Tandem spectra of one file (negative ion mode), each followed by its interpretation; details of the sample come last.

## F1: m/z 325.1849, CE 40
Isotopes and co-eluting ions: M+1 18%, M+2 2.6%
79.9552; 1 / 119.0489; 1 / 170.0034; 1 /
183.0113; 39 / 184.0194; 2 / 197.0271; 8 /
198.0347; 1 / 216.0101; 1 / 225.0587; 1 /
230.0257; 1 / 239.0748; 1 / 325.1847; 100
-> Tentatively 4-dodecan-6-ylbenzenesulfonic acid, CCCCCCC(CCCCC)c1ccc(S(=O)(=O)O)cc1 or a related isomer (C18H30O3S, [M-H]-). Class: Benzene and substituted derivatives. Confidence 0.52. RT = 835 s.
Candidates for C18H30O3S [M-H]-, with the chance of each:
4-dodecan-3-ylbenzenesulfonic acid, CCCCCCCCCC(CC)c1ccc(S(=O)(=O)O)cc1: 0.30
4-dodecan-2-ylbenzenesulfonic acid, CCCCCCCCCCC(C)c1ccc(S(=O)(=O)O)cc1: 0.09
4-dodecan-6-ylbenzenesulfonic acid, CCCCCCC(CCCCC)c1ccc(S(=O)(=O)O)cc1: 0.03
4-(4,6,8-trimethylnonan-3-yl)benzenesulfonic acid, CCC(c1ccc(S(=O)(=O)O)cc1)C(C)CC(C)CC(C)C: 0.03
not listed: 0.55
Fragment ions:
183.0113 C8H7O3S-
197.0271 C9H9O3S-
325.1847 C18H29O3S- (precursor)

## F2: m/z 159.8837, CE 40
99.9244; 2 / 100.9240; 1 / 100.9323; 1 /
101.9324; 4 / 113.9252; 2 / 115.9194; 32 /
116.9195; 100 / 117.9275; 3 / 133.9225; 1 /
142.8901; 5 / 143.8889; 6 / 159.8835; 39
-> Reads as inorganic or metal-containing ion. Confidence 0.80. The spectrum may be mixed. RT = 840 s

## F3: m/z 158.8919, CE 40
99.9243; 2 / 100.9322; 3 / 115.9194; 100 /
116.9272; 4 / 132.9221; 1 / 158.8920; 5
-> Reads as inorganic or metal-containing ion. Confidence 0.80. The spectrum may be mixed. RT = 837 s

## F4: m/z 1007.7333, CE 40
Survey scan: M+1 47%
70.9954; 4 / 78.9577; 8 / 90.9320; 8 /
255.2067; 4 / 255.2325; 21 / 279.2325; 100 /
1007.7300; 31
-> Ion C58H104O11P-, likely [M-H]- of C58H105O11P; structure open. Class: Glycerophospholipids. Confidence 0.85. RT = 840 s.
Candidates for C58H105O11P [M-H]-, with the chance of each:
CCCCCC=CCC=CCCCCCCCC(=O)OCC(COP(=O)(O)OCC(CO)OC(=O)CCCCCCCCCCCCCCC)OC(=O)CCCCCCCC=CCC=CCCCCC: 0.18
CCCCCC=CCC=CCCCCCCCC(=O)OC(CO)COP(=O)(O)OCC(COC(=O)CCCCCCCCCCCCCCC)OC(=O)CCCCCCCC=CCC=CCCCCC: 0.16
CCCCC=CCCCCCCCC(=O)OCC(COP(=O)(O)OCC(CO)OC(=O)CCCCCCCC=CCC=CCCCCC)OC(=O)CCCCCCCCCC=CCCCCCCCC: 0.05
not listed: 0.61
Fragment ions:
255.2325 C16H31O2-
279.2325 C18H31O2-
1007.7300 C58H104O11P- (precursor)

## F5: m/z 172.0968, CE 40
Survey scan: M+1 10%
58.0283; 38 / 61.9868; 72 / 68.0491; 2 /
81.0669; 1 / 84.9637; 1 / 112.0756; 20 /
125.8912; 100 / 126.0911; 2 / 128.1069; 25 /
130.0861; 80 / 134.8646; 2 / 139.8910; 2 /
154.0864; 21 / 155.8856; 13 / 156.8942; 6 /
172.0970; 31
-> Ion formula probably C8H14NO3-. Much of the strong signal is not assigned to this ion. RT = 838 s

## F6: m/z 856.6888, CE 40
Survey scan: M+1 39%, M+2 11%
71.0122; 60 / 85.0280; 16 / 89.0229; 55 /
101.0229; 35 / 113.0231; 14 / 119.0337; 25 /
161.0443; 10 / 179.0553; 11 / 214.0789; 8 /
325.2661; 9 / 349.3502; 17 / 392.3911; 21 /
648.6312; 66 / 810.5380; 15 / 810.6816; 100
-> Ion formula C49H94NO10-; adduct and structure open. RT = 840 s

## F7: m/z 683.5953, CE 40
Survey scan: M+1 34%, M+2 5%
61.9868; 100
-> Ion formula probably C40H79N2O6-. Another ion of the same compound would help confirm this. Much of the strong signal is not assigned to this ion. RT = 838 s

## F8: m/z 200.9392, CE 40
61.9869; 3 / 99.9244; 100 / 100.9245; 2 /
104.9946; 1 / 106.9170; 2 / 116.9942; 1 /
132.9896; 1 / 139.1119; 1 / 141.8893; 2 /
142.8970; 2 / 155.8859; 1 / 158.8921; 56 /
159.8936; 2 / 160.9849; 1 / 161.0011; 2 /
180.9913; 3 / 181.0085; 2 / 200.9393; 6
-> Reads as inorganic or metal-containing ion. Confidence 0.80. The spectrum may be mixed. RT = 839 s

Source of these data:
Organism or sample type: Mus musculus
Acquired on: Thermo Q Exactive Plus Orbitrap
Method: negative ion mode, reversed phase C18
Genotype: Fgf21 floxed control (wild type)
Material: heart
Time: 8 weeks post-surgery
Treatment: sham surgery (control)
Sample metadata: surgery: Sham
Dataset: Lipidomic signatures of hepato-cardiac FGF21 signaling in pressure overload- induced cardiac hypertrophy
